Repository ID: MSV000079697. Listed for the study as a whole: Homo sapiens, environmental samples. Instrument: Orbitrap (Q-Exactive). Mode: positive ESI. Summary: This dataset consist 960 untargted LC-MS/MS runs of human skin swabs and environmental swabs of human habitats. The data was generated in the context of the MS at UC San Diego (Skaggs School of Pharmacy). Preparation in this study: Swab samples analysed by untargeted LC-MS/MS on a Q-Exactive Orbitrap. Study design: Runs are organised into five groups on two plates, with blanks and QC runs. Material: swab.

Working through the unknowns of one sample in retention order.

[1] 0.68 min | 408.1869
m=167.0703 i=999 = C9H11O3+
m=211.0964 i=171 = C11H15O4+
m=168.0735 i=131
m=229.1106 i=83
m=239.1492 i=70 = C10H23O6+
m=284.2068 i=61
m=193.0891 i=43
m=85.0297 i=35
m=181.0869 i=24
m=149.0610 i=17
m=303.0900 i=12
m=213.1266 i=12
m=259.1145 i=12
m=89.0612 i=12
m=84.0454 i=11
m=123.0448 i=11
Assignment: Tentatively COc1cc(CC(O)CO)cc(OC)c1OC1OC(CO)C(O)C(O)C1O or a related isomer (C17H26O10, [M+NH4]+). (p = 0.53).
Possible structures for C17H26O10 [M+NH4]+ (probability): COc1cc(CC(O)CO)cc(OC)c1OC1OC(CO)C(O)C(O)C1O 53% | Todatriol glucoside, COc1cc(CC(O)COC2OC(CO)C(O)C(O)C2O)cc(O)c1OC 10% | COc1cc(CC(O)COC2OC(CO)C(O)C(O)C2O)cc(OC)c1O 6% | something else 31%

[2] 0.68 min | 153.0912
m=95.0496 i=999 = C6H7O+ loss of C3H6O
m=113.9639 i=346
m=111.0807 i=280 = C7H11O+ loss of C2H2O
m=137.0233 i=263
m=111.0444 i=250 = C6H7O2+ loss of C3H6
m=109.0651 i=234 = C7H9O+ loss of C2H4O
m=97.0652 i=201 = C6H9O+ loss of C3H4O
m=131.9742 i=150
m=130.9820 i=147
m=99.0445 i=141 = C5H7O2+ loss of C4H6
m=93.0704 i=140 = C7H9+ loss of C2H4O2
m=125.0599 i=139 = C7H9O2+ loss of C2H4
m=153.0910 i=129 = C9H13O2+ precursor
m=81.0705 i=124 = C6H9+ loss of C3H4O2
m=107.0495 i=118 = C7H7O+ loss of C2H6O
m=95.0859 i=104 = C7H11+ loss of C2H2O2
m=79.0548 i=90 = C6H7+ loss of C3H6O2
m=81.0341 i=77 = C5H5O+ loss of C4H8O
m=107.0859 i=74 = C8H11+ loss of CH2O2
m=90.9482 i=68
m=85.0653 i=62 = C5H9O+ loss of C4H4O
m=83.0497 i=60 = C5H7O+ loss of C4H6O
m=109.1015 i=59 = C8H13+ loss of CO2
m=96.0530 i=56
m=85.0290 i=52 = C4H5O2+ loss of C5H8
m=135.0807 i=51 = C9H11O+ loss of H2O
m=91.0547 i=48 = C7H7+ loss of C2H6O2
m=137.0598 i=45 = C8H9O2+ loss of CH4
m=137.0960 i=42
m=105.0388 i=38
m=127.0754 i=36
m=93.0340 i=34
m=149.9616 i=34
m=125.0962 i=31
m=113.0600 i=29
m=109.0290 i=29
Assignment: C9H13O2+; most likely C9H12O2 as [M+H]+. No structure assigned. (p = 0.70)

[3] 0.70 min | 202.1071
m=132.1020 i=999 = C6H14NO2+ loss of C3H2O2
m=156.1382 i=949
m=99.0445 i=785 = C5H7O2+
m=86.0970 i=706 = C5H12N+
m=86.0606 i=618 = C4H8NO+
m=109.0651 i=348 = C7H9O+ loss of C2H7NO3
m=184.0966 i=291 = C9H14NO3+ loss of H2O
m=141.0909 i=272 = C8H13O2+ loss of CH3NO2
m=167.0701 i=202 = C9H11O3+ loss of H2O + NH3
m=125.0598 i=197 = C7H9O2+ loss of C2H7NO2
m=104.0709 i=194 = C4H10NO2+ loss of C5H6O2
m=169.0859 i=178
m=139.0753 i=176 = C8H11O2+ loss of CH5NO2
m=97.0653 i=174 = C6H9O+
m=127.0755 i=171 = C7H11O2+ loss of C2H5NO2
m=81.0704 i=156 = C6H9+
m=166.0883 i=136
m=155.1088 i=134
m=111.0444 i=131 = C6H7O2+ loss of C3H9NO2
m=102.0918 i=126 = C5H12NO+
m=87.0446 i=125 = C4H7O2+
m=123.1171 i=121
m=123.0805 i=120 = C8H11O+ loss of CH5NO3
m=95.0861 i=119 = C7H11+
m=157.1354 i=118
m=93.0704 i=114 = C7H9+
m=121.0651 i=110 = C8H9O+ loss of CH7NO3
m=185.0807 i=107 = C9H13O4+ loss of NH3
m=101.0601 i=107 = C5H9O2+
m=83.0497 i=104 = C5H7O+
m=98.0605 i=101 = C5H8NO+
m=95.0495 i=98 = C6H7O+
m=84.0450 i=92 = C4H6NO+
m=85.0290 i=91 = C4H5O2+
m=129.0548 i=89 = C6H9O3+ loss of C3H7NO
m=88.0763 i=81 = C4H10NO+
Assignment: Tentatively 4-(4-oxopentanoylamino)butanoic acid, CC(=O)CCC(=O)NCCCC(=O)O (C9H15NO4, [M+H]+). (p = 0.53).
Possible structures for C9H15NO4 [M+H]+ (probability): 4-(4-oxopentanoylamino)butanoic acid, CC(=O)CCC(=O)NCCCC(=O)O 53% | something else 47%

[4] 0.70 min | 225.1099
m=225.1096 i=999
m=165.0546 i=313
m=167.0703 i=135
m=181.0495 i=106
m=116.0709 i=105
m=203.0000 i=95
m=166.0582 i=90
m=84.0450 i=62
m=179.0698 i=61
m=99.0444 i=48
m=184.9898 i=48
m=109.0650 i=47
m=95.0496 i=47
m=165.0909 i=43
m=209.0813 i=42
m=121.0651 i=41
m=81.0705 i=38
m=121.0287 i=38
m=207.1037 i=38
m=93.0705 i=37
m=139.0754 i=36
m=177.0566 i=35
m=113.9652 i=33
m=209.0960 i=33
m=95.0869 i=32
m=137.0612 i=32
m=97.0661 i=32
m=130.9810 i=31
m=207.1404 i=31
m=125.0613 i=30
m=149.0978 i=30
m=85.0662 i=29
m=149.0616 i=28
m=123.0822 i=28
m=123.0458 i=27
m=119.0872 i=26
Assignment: Ion formula probably C10H18NaO4+. A better scan would help confirm this.

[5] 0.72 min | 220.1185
m=185.0809 i=999 = C9H13O4+ loss of H2O + NH3
m=90.0556 i=352 = C3H8NO2+
m=167.0703 i=347 = C9H11O3+ loss of 2 H2O + NH3
m=125.0599 i=315 = C7H9O2+ loss of C2H9NO3
m=139.0751 i=303 = C8H11O2+ loss of CH7NO3
m=143.0701 i=283 = C7H11O3+ loss of C2H7NO2
m=191.0592 i=245
m=121.0650 i=236 = C8H9O+ loss of CH9NO4
m=87.0446 i=219 = C4H7O2+
m=176.1089 i=219
m=91.0556 i=208
m=141.0913 i=204 = C8H13O2+ loss of CH5NO3
m=149.0603 i=202 = C9H9O2+ loss of H9NO3
m=157.0492 i=185 = C7H9O4+ loss of C2H9NO
m=203.0939 i=176
m=175.0889 i=158
m=176.1207 i=141
m=97.0662 i=136
m=189.0460 i=136
m=95.0870 i=134
m=123.0820 i=130
m=85.0297 i=129
m=220.1188 i=128 = C9H18NO5+ precursor
m=95.0505 i=126
m=186.0878 i=126
m=81.0712 i=124
m=202.1101 i=113
m=83.0504 i=112
m=84.9610 i=111
m=184.0995 i=111
m=141.0563 i=108
m=180.9995 i=104
m=111.0816 i=102 = C7H11O+
m=79.0554 i=100
m=181.0509 i=98
m=85.0659 i=96
Assignment: Ion formula probably C9H18NO5+. (p = 0.87)

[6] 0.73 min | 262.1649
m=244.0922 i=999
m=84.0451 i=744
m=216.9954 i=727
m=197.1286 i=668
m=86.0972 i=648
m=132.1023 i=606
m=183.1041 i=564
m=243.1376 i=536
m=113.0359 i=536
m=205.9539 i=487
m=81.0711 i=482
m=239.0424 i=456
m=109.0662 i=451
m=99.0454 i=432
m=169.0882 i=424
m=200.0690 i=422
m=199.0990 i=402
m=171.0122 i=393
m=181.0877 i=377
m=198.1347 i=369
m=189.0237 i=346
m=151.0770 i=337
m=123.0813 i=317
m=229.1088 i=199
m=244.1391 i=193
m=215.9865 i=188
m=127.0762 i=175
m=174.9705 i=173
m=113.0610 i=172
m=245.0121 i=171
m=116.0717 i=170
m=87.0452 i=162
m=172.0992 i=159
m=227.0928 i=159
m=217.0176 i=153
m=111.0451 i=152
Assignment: Ion formula probably C12H24NO5+. A better scan would help confirm this.

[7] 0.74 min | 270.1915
m=175.0966 i=999 = C8H15O4+ loss of C3H13NO2
m=87.0446 i=693 = C4H7O2+
m=247.0262 i=244
m=231.0354 i=210
m=103.0393 i=152 = C4H7O3+
m=239.0892 i=151
m=229.0188 i=138
m=193.1102 i=126
m=201.0242 i=113
m=89.0611 i=108
m=84.9611 i=98
m=99.0454 i=95
m=176.1025 i=95
m=133.0876 i=95
m=201.0454 i=94
m=131.0719 i=88
m=97.0662 i=88
m=213.0241 i=88
m=270.1955 i=86
m=167.0721 i=86
m=90.9487 i=77
m=249.0439 i=72
m=125.0608 i=71 = C7H9O2+
m=192.9120 i=57
m=85.0296 i=52
m=95.0502 i=51 = C6H7O+
m=127.0764 i=51 = C7H11O2+
m=230.0253 i=44
m=208.1469 i=44
m=191.0408 i=42
m=116.0716 i=41
m=200.0148 i=40
m=161.0137 i=40
m=253.1078 i=40
m=107.0868 i=37
m=227.0023 i=37
Assignment: C11H28NO6+; most likely C11H24O6 as [M+NH4]+. No structure assigned. A better scan would help confirm this. (p = 0.74)

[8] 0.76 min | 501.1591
m=501.1579 i=999 = C20H30NaO13+ precursor
m=317.0840 i=220 = C11H18NaO9+
m=137.0598 i=113 = C8H9O2+
m=369.1229 i=40
m=206.0575 i=33 = C11H10O4+•
m=207.0628 i=21 = C9H12NaO4+
m=318.0923 i=16
m=229.0716 i=9
m=471.1486 i=8
m=457.1204 i=8
m=123.9116 i=8
m=283.7087 i=8
m=299.1494 i=7
m=104.9758 i=7
m=79.9500 i=6
m=87.9246 i=6
Assignment: Tentatively COc1cc(OC)c(OC2OC(COC3OCC(O)(CO)C3O)C(O)C(O)C2O)c(OC)c1 or a related isomer (C20H30O13, [M+Na]+). Likely class: Organooxygen compounds. (p = 0.51)

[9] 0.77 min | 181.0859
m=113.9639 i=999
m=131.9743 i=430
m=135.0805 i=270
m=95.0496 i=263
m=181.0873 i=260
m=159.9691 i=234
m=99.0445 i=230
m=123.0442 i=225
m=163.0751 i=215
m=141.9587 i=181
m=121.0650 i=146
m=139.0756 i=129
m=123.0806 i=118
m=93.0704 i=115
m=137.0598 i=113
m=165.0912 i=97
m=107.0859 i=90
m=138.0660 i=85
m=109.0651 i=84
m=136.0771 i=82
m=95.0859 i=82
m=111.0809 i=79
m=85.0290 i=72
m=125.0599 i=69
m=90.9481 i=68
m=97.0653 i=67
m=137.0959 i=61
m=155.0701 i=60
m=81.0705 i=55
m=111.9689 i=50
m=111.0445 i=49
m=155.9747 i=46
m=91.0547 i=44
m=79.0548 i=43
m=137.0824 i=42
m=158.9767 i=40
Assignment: Ion formula probably C10H13O3+.

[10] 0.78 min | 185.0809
m=125.0599 i=999 = C7H9O2+ loss of C2H4O2
m=109.0651 i=724 = C7H9O+ loss of C2H4O3
m=126.0915 i=571
m=141.0909 i=548 = C8H13O2+ loss of CO2
m=121.0650 i=545 = C8H9O+ loss of CH2O2 + H2O
m=81.0705 i=528 = C6H9+
m=98.0605 i=508
m=97.0652 i=481 = C6H9O+ loss of C3H4O3
m=139.0754 i=433 = C8H11O2+ loss of CH2O2
m=123.0807 i=408 = C8H11O+ loss of CH2O3
m=102.0917 i=391
m=149.0597 i=358 = C9H9O2+ loss of 2 H2O
m=166.0862 i=357
m=127.0754 i=348 = C7H11O2+ loss of C2H2O2
m=167.0724 i=346
m=99.0809 i=330 = C6H11O+ loss of C3H2O3
m=95.0860 i=328 = C7H11+ loss of C2H2O4
m=85.0654 i=318 = C5H9O+
m=153.0547 i=286 = C8H9O3+ loss of CH4O
m=107.0859 i=284 = C8H11+ loss of CH2O4
m=85.0290 i=263 = C4H5O2+
m=113.0964 i=258 = C7H13O+ loss of C2O3
m=93.0703 i=257 = C7H9+ loss of C2H4O4
m=167.1089 i=248
m=185.0804 i=244 = C9H13O4+ precursor
m=79.0549 i=242 = C6H7+
m=111.0807 i=228 = C7H11O+ loss of C2H2O3
m=125.0976 i=228
m=117.9801 i=221
m=138.0912 i=219
m=95.0496 i=209 = C6H7O+ loss of C3H6O3
m=111.0445 i=203 = C6H7O2+ loss of C3H6O2
m=169.0857 i=199
m=99.0445 i=181 = C5H7O2+ loss of C4H6O2
m=141.0549 i=180 = C7H9O3+ loss of C2H4O
m=163.9401 i=176
Assignment: C9H13O4+; most likely C9H12O4 as [M+H]+. No structure assigned. (p = 0.80)

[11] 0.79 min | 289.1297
m=289.1293 i=999 = C14H17N4O3+ precursor
m=230.0812 i=559 = C13H12NO3+ loss of CH5N3
m=145.0318 i=352
m=139.0390 i=311 = C7H7O3+
m=123.0443 i=192 = C7H7O2+
m=135.0442 i=181 = C8H7O2+
m=176.1183 i=121 = C10H14N3+
m=212.0704 i=96 = C13H10NO2+ loss of CH7N3O
m=231.0847 i=89
m=257.1108 i=85
m=84.0450 i=68 = C4H6NO+
m=151.0392 i=64 = C8H7O3+
m=111.0444 i=58 = C6H7O2+
m=162.0586 i=56
m=127.0390 i=54 = C6H7O3+
m=165.0549 i=53 = C9H9O3+
m=131.0833 i=51
m=130.0514 i=41
m=163.0411 i=40
m=86.0977 i=39
m=174.1047 i=35
m=159.0792 i=33
m=147.0455 i=32
m=271.1244 i=31
m=127.0766 i=31
m=207.0675 i=30 = C12H7N4+ loss of C2H10O3
m=171.1039 i=30
m=230.0599 i=27
m=95.0617 i=24
m=244.1125 i=16
m=95.0504 i=16
m=228.0706 i=15
m=149.0976 i=15
m=259.0646 i=14
m=99.0454 i=13
m=107.0867 i=13
Assignment: Ion formula probably C14H17N4O3+. (p = 0.77)

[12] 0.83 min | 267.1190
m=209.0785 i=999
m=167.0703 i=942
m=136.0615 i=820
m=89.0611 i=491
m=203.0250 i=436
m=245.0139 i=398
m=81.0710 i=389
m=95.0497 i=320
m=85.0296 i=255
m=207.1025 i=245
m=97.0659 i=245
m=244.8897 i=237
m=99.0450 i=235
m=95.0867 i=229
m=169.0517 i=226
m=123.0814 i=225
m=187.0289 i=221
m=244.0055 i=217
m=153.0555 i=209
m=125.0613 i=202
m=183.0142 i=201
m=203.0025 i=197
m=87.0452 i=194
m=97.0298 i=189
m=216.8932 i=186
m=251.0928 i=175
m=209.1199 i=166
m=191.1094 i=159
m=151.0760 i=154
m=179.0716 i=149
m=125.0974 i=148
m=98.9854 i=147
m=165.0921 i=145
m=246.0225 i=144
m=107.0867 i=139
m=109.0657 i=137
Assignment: Fragments with one fitting formula: 95.0497 C6H7O+.

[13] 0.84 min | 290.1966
m=145.0318 i=999
m=139.0390 i=756 = C7H7O3+
m=123.0442 i=404 = C7H7O2+
m=84.0449 i=242
m=162.0583 i=229
m=165.0546 i=174
m=176.1207 i=145 = C12H16O+•
m=147.0439 i=126 = C9H7O2+
m=207.0678 i=125
m=130.0504 i=124
m=159.0788 i=109
m=131.0832 i=100
m=171.1036 i=97
m=99.0454 i=78
m=127.0768 i=75
m=132.1031 i=74
m=109.0661 i=69
m=174.1042 i=65
m=267.9924 i=57
m=86.0973 i=54
m=205.9926 i=43
m=140.0436 i=41
m=95.0501 i=40
m=198.0898 i=38
m=290.1998 i=38 = C14H28NO5+ precursor
m=146.0358 i=37
m=273.1000 i=36
m=161.0612 i=35
m=149.0974 i=34
m=231.0865 i=33
m=228.0720 i=32
m=85.0657 i=31
m=123.0815 i=31
m=167.1084 i=31
m=125.0607 i=31
m=85.0294 i=31
Assignment: Ion formula probably C14H28NO5+. This spectrum alone may not be enough to confirm it. (p = 0.52)

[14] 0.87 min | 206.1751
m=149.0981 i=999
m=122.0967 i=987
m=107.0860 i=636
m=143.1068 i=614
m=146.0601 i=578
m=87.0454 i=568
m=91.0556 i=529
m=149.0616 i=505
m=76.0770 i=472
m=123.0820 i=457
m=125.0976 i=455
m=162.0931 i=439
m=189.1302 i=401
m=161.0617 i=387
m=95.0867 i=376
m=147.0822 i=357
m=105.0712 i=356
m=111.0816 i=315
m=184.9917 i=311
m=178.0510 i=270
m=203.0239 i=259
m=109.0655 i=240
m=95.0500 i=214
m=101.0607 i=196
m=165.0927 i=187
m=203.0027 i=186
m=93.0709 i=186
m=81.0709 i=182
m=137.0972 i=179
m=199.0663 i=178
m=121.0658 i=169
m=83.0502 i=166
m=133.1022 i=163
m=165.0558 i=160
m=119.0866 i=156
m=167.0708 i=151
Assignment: Ion formula probably C10H24NO3+.

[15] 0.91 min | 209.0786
m=167.0702 i=999 = C9H11O3+ loss of H3NaO
m=149.0597 i=405 = C9H9O2+ loss of H5NaO2
m=209.0785 i=404 = C9H14NaO4+ precursor
m=187.0301 i=160
m=105.0339 i=147 = C7H5O+
m=151.0753 i=127 = C9H11O2+ loss of H3NaO2
m=118.0465 i=123
m=109.0651 i=112 = C7H9O+
m=121.0653 i=97 = C8H9O+ loss of CH5NaO3
m=181.0856 i=96
m=205.0408 i=96
m=123.0807 i=89 = C8H11O+ loss of CH3NaO3
m=149.0960 i=86
m=95.0496 i=78 = C6H7O+
m=107.0868 i=78
m=99.0446 i=74 = C5H7O2+
m=93.0713 i=67
m=151.0409 i=67
m=87.0446 i=66 = C4H7O2+
m=193.0855 i=64
m=177.0572 i=60
m=205.0583 i=59
m=192.1046 i=53
m=105.0714 i=52
m=95.0868 i=52
m=85.0297 i=49
m=122.0978 i=46
m=135.0816 i=45
m=151.1136 i=45
m=191.1087 i=43
m=165.0931 i=43
m=121.1025 i=40
m=111.0818 i=40
m=153.0927 i=40
m=125.0613 i=39
m=97.0660 i=39
Assignment: Ion formula probably C9H14NaO4+. A better scan would help confirm this. (p = 0.72)

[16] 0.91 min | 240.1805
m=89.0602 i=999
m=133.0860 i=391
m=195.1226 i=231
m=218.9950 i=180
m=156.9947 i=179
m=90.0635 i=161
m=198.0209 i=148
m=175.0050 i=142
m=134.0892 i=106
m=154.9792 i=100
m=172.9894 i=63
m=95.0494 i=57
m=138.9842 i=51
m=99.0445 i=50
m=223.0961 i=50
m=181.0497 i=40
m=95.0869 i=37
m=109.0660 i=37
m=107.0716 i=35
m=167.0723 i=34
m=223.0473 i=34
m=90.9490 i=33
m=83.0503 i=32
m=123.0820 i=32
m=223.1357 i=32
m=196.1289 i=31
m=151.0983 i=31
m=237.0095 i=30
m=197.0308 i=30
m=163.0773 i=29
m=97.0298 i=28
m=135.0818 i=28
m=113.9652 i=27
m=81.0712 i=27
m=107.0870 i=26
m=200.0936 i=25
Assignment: Ion formula probably C10H26NO5+. Some main peaks are unassigned, so the spectrum may be mixed.
